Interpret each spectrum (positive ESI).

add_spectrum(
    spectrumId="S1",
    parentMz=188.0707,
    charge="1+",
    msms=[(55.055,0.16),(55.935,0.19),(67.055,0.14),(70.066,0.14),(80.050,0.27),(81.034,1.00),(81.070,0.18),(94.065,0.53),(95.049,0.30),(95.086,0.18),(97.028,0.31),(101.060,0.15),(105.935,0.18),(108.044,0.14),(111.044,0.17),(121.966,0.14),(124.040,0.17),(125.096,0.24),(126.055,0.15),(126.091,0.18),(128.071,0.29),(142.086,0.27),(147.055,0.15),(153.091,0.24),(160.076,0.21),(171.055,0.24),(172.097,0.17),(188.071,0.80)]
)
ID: The ion is C11H10NO2+. Eluted at 579 s.

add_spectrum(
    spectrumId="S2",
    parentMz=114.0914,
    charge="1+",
    msms=[(55.018,0.02,"C3H3O+ loss of C3H9N"),(55.055,0.05,"C4H7+ loss of C2H5NO"),(55.935,0.08),(57.034,0.02,"C3H5O+ loss of C3H7N"),(58.066,0.05,"C3H8N+ loss of C3H4O"),(59.050,0.04,"C3H7O+ loss of C3H5N"),(67.055,0.04,"C5H7+ loss of CH5NO"),(68.050,0.12,"C4H6N+ loss of C2H6O"),(69.034,0.15,"C4H5O+ loss of C2H7N"),(69.045,0.02),(69.070,0.11,"C5H9+ loss of CH3NO"),(70.065,0.08,"C4H8N+ loss of C2H4O"),(71.050,0.03,"C4H7O+ loss of C2H5N"),(72.045,0.03,"C3H6NO+ loss of C3H6"),(72.081,0.23,"C4H10N+ loss of C2H2O"),(72.937,0.29),(79.054,0.04,"C6H7+ loss of H2O + NH3"),(84.081,0.03,"C5H10N+ loss of CH2O"),(85.076,0.03),(86.060,0.08,"C4H8NO+ loss of C2H4"),(87.044,0.07),(90.948,0.10),(95.060,0.03),(96.044,0.07),(96.081,0.15,"C6H10N+ loss of H2O"),(97.029,0.05),(97.065,0.05,"C6H9O+ loss of NH3"),(114.091,1.00,"C6H12NO+ precursor")]
)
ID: Ion C6H12NO+, likely [M+H]+ of C6H11NO; structure open. Confidence 0.79. Eluted at 580 s.
Structure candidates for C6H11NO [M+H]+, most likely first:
- Caprolactam, OC1=NCCCCC1: 19%
- 3-iminohexan-2-one, CCCC(=N)C(C)=O: 5%
- not listed: 76%

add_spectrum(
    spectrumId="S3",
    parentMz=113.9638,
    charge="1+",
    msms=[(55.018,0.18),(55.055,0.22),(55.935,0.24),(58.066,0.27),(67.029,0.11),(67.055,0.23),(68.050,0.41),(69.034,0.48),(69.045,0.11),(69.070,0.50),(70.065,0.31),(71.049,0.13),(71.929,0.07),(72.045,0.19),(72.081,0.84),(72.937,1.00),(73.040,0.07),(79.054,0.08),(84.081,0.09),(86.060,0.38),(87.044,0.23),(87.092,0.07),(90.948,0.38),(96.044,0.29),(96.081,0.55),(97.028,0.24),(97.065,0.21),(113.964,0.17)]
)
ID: Likely iron adduct ion: FeC2H4NO+. This scan alone may not settle the call. Confidence 0.95. Eluted at 581 s.

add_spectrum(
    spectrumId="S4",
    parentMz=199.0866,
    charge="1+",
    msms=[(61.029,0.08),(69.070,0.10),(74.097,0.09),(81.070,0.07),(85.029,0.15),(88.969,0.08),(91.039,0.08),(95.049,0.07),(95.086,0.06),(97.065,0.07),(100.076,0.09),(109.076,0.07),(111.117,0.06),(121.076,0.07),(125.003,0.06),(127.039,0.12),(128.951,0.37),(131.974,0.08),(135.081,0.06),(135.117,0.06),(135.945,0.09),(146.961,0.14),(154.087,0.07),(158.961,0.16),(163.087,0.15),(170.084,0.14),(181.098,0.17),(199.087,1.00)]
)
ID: Fragments with one fitting formula: 135.117 C10H15+, 121.076 C7H9N2+, 111.117 C8H15+, 97.065 C6H9O+, 95.086 C7H11+, 95.049 C6H7O+, 81.070 C6H9+, 74.097 C4H12N+, 69.070 C5H9+, 61.029 C2H5O2+. No formula scored well. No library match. Eluted at 582 s.

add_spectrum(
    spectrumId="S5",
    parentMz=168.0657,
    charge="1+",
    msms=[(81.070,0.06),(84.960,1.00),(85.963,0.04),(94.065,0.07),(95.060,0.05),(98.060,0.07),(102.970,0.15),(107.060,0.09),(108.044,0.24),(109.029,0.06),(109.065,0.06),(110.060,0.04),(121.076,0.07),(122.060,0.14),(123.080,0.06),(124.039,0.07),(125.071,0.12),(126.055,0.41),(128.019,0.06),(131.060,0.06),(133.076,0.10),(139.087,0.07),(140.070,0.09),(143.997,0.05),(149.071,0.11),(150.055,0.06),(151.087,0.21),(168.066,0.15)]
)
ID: Tentative composition C8H10NO3+. Much of the strong signal is not assigned to this ion. Eluted at 582 s.

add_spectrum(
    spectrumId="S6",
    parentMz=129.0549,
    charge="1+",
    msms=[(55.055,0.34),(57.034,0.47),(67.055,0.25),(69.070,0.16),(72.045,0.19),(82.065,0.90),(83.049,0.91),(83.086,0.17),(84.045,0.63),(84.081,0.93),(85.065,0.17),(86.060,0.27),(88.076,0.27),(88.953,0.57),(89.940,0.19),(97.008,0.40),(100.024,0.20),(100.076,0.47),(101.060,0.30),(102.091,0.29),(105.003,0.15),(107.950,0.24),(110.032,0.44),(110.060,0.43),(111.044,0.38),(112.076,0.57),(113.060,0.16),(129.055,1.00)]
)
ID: Neutral losses: H2O to 111.044, CO to 101.060, CH2O2 to 83.049, C2H2O3 to 55.055. Fragments with one fitting formula: 113.060 C6H9O2+, 111.044 C6H7O2+, 101.060 C5H9O2+, 85.065 C5H9O+, 84.045 C4H6NO+, 83.049 C5H7O+, 72.045 C3H6NO+, 69.070 C5H9+, 67.055 C5H7+, 57.034 C3H5O+. No formula scored well. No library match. Eluted at 583 s.

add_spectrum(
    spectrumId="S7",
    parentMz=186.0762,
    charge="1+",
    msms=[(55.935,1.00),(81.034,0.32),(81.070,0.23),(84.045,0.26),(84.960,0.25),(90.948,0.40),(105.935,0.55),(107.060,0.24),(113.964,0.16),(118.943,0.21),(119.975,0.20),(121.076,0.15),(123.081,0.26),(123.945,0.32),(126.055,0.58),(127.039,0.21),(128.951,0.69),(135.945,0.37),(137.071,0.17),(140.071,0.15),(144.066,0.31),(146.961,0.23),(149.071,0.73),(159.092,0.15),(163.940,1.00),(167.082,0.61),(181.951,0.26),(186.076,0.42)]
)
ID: The ion is C8H12NO4+. This ion alone may not settle the call. Much of the strong signal is not assigned to this ion. Eluted at 586 s.

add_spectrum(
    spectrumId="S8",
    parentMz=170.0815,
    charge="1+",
    msms=[(55.055,0.15,"C4H7+ loss of C4H5NO3"),(67.055,0.22,"C5H7+ loss of C3H5NO3"),(72.045,0.11,"C3H6NO+ loss of C5H6O2"),(72.081,0.12,"C4H10N+ loss of C4H2O3"),(83.049,0.11,"C5H7O+ loss of C3H5NO2"),(83.086,0.10,"C6H11+ loss of C2HNO3"),(84.045,0.12,"C4H6NO+ loss of C4H6O2"),(84.960,0.22),(89.940,0.10),(95.049,0.14,"C6H7O+ loss of C2H5NO2"),(97.029,0.10,"C5H5O2+ loss of C3H7NO"),(98.060,0.25,"C5H8NO+ loss of C3H4O2"),(100.112,1.00),(101.115,0.11),(107.950,0.15),(109.101,0.29),(111.044,0.25,"C6H7O2+ loss of C2H5NO"),(111.080,0.11,"C7H11O+ loss of CHNO2"),(126.055,0.98,"C6H8NO2+ loss of C2H4O"),(126.092,0.12,"C7H12NO+ loss of CO2"),(127.039,0.56,"C6H7O3+ loss of C2H5N"),(130.966,0.48),(137.060,0.13),(138.055,0.52,"C7H8NO2+ loss of CH4O"),(144.065,0.16,"C6H10NO3+ loss of C2H2"),(148.977,0.63),(149.940,0.14),(154.086,0.10)]
)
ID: Tentative composition C8H12NO3+. This ion alone may not settle the call. Confidence 0.70. Eluted at 588 s.

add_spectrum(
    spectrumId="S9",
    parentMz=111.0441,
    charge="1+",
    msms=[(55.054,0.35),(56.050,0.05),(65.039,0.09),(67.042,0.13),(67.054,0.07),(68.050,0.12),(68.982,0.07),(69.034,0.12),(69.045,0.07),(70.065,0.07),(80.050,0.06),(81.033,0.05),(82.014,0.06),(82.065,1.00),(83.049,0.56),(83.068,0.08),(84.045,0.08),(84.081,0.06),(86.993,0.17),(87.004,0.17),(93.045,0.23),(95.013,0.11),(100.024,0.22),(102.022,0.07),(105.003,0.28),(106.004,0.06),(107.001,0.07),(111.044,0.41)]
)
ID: Ion C6H7O2+, likely [M+H]+ of C6H6O2; structure open. Eluted at 588 s.

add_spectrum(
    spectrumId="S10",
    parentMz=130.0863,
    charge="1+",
    msms=[(55.055,0.18,"C4H7+ loss of C2H5NO2"),(57.034,0.22,"C3H5O+ loss of C3H7NO"),(67.055,0.27,"C5H7+ loss of CH5NO2"),(71.930,0.26),(72.937,0.11),(83.049,0.42,"C5H7O+ loss of CH5NO"),(84.045,0.43,"C4H6NO+ loss of C2H6O"),(84.081,0.73,"C5H10N+ loss of CH2O2"),(84.960,0.11),(85.065,0.23,"C5H9O+ loss of CH3NO"),(86.060,0.11,"C4H8NO+ loss of C2H4O"),(87.004,0.18),(88.076,0.25,"C4H10NO+ loss of C2H2O"),(88.953,0.46),(89.940,0.33),(95.049,0.18,"C6H7O+ loss of H2O + NH3"),(97.008,0.43),(101.060,0.12,"C5H9O2+ loss of CH3N"),(102.091,0.33,"C5H12NO+ loss of CO"),(107.950,0.54),(111.044,0.13),(112.076,0.40,"C6H10NO+ loss of H2O"),(112.112,0.11),(113.060,0.19,"C6H9O2+ loss of NH3"),(113.964,0.18),(120.024,0.11),(125.961,0.28),(130.086,1.00,"C6H12NO2+ precursor")]
)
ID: Ion C6H12NO2+, likely [M+H]+ of C6H11NO2; structure open. Confidence 0.79. Eluted at 589 s.

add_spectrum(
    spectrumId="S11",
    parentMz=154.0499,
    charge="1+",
    msms=[(58.066,0.06),(59.073,0.04),(67.055,0.06,"C5H7+ loss of C2HNO3"),(68.050,0.06,"C4H6N+ loss of C3H2O3"),(80.050,0.21,"C5H6N+ loss of C2H2O3"),(81.034,0.12,"C5H5O+ loss of C2H3NO2"),(81.070,0.04),(83.049,0.03),(95.049,0.02),(96.081,0.05),(98.060,0.05,"C5H8NO+ loss of C2O2"),(107.060,0.10),(108.044,1.00,"C6H6NO+ loss of CH2O2"),(108.081,0.11),(109.028,0.09,"C6H5O2+ loss of CH3NO"),(109.048,0.09),(109.065,0.03),(109.101,0.04),(110.060,0.04,"C6H8NO+ loss of CO2"),(112.076,0.03),(125.071,0.24),(126.055,0.75,"C6H8NO2+ loss of CO"),(127.058,0.05),(135.055,0.03),(135.092,0.03),(136.076,0.15),(137.071,0.03),(154.050,0.06,"C7H8NO3+ precursor")]
)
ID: Ion C7H8NO3+, likely [M+H]+ of C7H7NO3; structure open. Confidence 0.81. Eluted at 590 s.

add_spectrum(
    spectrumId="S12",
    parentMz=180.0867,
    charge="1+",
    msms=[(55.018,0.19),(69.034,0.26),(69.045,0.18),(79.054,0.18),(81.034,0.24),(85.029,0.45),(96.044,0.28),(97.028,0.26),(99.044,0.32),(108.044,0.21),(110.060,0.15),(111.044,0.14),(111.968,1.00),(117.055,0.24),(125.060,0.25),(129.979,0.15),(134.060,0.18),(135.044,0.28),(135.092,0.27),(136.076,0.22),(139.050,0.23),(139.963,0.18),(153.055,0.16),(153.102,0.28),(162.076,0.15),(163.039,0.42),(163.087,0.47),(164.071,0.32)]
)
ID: Tentative composition C6H14NO5+. Much of the strong signal is not assigned to this ion. Eluted at 591 s.

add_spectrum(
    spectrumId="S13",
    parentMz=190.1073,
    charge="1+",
    msms=[(73.029,0.55,"C3H5O2+ loss of C5H11NO2"),(80.050,0.47,"C5H6N+ loss of C3H10O4"),(81.034,0.51,"C5H5O+ loss of C3H11NO3"),(84.045,0.48,"C4H6NO+ loss of C4H10O3"),(84.960,0.26),(88.076,0.41,"C4H10NO+ loss of C4H6O3"),(94.065,0.31,"C6H8N+ loss of C2H8O4"),(96.044,1.00,"C5H6NO+ loss of C3H10O3"),(97.028,0.71,"C5H5O2+ loss of C3H11NO2"),(108.044,0.90,"C6H6NO+ loss of C2H10O3"),(109.101,0.85),(116.071,0.51,"C5H10NO2+ loss of C3H6O2"),(122.060,0.47,"C7H8NO+ loss of CH8O3"),(126.055,0.25,"C6H8NO2+ loss of C2H8O2"),(133.065,0.25),(134.081,0.37,"C5H12NO3+ loss of C3H4O"),(137.060,0.36,"C8H9O2+ loss of 2 H2O + NH3"),(144.066,0.26,"C6H10NO3+ loss of C2H6O"),(145.076,0.26),(146.060,0.27),(155.107,0.46),(162.076,0.42,"C6H12NO4+ loss of C2H4"),(162.091,0.40),(164.071,0.41),(173.071,0.58),(173.117,0.36),(174.056,0.25),(190.107,0.60,"C8H16NO4+ precursor")]
)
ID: Tentative composition C8H16NO4+. Confidence 0.59. Eluted at 592 s.

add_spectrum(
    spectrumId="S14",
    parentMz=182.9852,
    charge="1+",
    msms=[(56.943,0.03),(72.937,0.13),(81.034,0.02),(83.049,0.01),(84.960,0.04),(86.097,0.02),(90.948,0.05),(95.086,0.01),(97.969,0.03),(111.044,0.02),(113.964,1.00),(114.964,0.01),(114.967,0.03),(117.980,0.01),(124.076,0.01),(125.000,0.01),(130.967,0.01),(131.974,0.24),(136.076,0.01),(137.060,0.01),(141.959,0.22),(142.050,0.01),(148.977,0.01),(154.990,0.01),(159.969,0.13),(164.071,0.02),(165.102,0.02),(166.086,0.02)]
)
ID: Reads as inorganic or metal-containing ion. Confidence 0.80. Eluted at 593 s.

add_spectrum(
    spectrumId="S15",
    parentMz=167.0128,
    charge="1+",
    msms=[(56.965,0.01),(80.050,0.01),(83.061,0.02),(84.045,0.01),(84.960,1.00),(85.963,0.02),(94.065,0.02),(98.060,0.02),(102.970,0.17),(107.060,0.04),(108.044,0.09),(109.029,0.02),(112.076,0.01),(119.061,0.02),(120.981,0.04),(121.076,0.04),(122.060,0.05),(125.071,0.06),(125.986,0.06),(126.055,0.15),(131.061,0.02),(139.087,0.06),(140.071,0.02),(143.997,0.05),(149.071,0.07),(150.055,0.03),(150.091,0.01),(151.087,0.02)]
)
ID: Likely calcium adduct ion: CaC5H7N2O2+. Confidence 0.65. Eluted at 594 s.

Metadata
Species: Homo sapiens
MS platform: Q Exactive
Run details: material: human milk
